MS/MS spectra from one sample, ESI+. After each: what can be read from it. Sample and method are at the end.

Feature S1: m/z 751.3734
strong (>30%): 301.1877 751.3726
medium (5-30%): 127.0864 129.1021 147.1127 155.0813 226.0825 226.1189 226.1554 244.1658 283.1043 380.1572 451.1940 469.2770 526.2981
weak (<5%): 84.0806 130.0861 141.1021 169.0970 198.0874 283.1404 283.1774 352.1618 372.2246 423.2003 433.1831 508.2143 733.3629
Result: Fragments: 244.1658 C11H22N3O3+, 226.1554 C11H20N3O2+. Ion C32H51N10O11+, likely [M+H]+ of C32H50N10O11; structure open. Estimated probability 0.72. It comes off at 98 s.

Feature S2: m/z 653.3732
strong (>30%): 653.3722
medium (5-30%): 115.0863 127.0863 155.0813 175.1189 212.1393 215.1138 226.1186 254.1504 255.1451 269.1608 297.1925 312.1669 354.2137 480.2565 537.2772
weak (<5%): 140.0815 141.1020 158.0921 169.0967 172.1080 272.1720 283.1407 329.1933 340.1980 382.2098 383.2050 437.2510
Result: Low-mass fragments fit 158.0921 C6H12N3O2+, 140.0815 C6H10N3O+, 115.0863 C5H11N2O+. It comes off at 99 s.

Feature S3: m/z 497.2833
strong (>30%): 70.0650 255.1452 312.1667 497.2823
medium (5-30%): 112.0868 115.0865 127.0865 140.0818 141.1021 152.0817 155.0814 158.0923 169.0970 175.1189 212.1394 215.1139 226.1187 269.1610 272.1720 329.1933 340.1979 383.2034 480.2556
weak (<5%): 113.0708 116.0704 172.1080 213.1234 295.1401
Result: Peaks explained: 312.1667 C13H22N5O4+, 255.1452 C11H19N4O3+, 212.1394 C10H18N3O2+, 70.0650 C4H8N+. Tentatively Enterostatin, CC(N)C(=O)N1CCCC1C(=O)NCC(=O)N1CCCC1C(=O)NC(CCCNC(=N)N)C(=O)O or a related isomer (C21H36N8O6, [M+H]+). Likely class: Polypeptides. Estimated probability 0.59. It comes off at 99 s.
Chance of each structure for C21H36N8O6 [M+H]+: 0.59 Enterostatin, CC(N)C(=O)N1CCCC1C(=O)NCC(=O)N1CCCC1C(=O)NC(CCCNC(=N)N)C(=O)O | 0.03 CC(NC(=O)C1CCCN1)C(=O)NCC(=O)N1CCCC1C(=O)NC(CCCNC(=N)N)C(=O)O (in silico) | 0.38 other

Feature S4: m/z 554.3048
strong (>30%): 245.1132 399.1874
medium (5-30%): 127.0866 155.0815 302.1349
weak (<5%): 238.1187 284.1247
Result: Tentatively CC(NC(=O)C1CCCN1C(=O)CN)C(=O)NCC(=O)N1CCCC1C(=O)NC(CCCN=C(N)N)C(=O)O or a related isomer (C23H39N9O7, [M+H]+). Likely class: Polypeptides. A better scan would help confirm this. Estimated probability 0.50. It comes off at 100 s.
Chance of each structure for C23H39N9O7 [M+H]+: 0.14 CC(NC(=O)C1CCCN1C(=O)CN)C(=O)NCC(=O)N1CCCC1C(=O)NC(CCCN=C(N)N)C(=O)O | 0.86 other

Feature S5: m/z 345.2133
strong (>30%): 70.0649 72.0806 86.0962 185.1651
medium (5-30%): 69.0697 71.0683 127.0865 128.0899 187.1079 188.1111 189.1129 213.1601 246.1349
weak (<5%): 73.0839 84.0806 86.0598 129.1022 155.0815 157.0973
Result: Low-mass fragments fit 86.0962 C5H12N+, 72.0806 C4H10N+, 70.0649 C4H8N+. Commonly read as 86.0962 (leucine or isoleucine immonium), 70.0649 (proline immonium), though other structures fit. Ranked ion formulas (unconfirmed): C15H29N4O5+, score 0.28. It comes off at 100 s.

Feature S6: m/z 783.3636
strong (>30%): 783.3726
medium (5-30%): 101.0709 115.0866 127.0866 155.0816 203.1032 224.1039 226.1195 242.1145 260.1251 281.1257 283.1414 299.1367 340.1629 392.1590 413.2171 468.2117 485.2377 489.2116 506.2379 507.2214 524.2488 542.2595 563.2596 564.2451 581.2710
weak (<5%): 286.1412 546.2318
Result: Low-mass fragments fit 115.0866 C5H11N2O+, 101.0709 C4H9N2O+. It comes off at 101 s.

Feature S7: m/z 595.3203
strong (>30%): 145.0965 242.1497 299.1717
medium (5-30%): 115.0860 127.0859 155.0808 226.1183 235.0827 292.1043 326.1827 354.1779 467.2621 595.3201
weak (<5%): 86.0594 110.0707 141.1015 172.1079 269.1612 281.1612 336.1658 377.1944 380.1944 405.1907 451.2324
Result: Fragments: 467.2621 C21H35N6O6+, 242.1497 C11H20N3O3+, 145.0965 C6H13N2O2+. Ion formula probably C26H43N8O8+. Estimated probability 0.55. It comes off at 101 s.

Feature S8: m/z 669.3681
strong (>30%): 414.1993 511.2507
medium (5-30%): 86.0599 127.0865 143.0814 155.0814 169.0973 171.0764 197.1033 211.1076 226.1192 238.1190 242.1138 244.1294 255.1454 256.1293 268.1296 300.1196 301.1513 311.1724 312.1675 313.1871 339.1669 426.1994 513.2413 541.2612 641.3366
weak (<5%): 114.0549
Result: Low-mass fragments fit 171.0764 C7H11N2O3+, 143.0814 C6H11N2O2+, 86.0599 C4H8NO+. It comes off at 102 s.

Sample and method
Organism or sample type: Burkholderia
MS platform: Orbitrap ID-X
Medium: 2S4G
Extract: XAD resin
Method: Orbitrap ID-X LC-MS/MS
Title: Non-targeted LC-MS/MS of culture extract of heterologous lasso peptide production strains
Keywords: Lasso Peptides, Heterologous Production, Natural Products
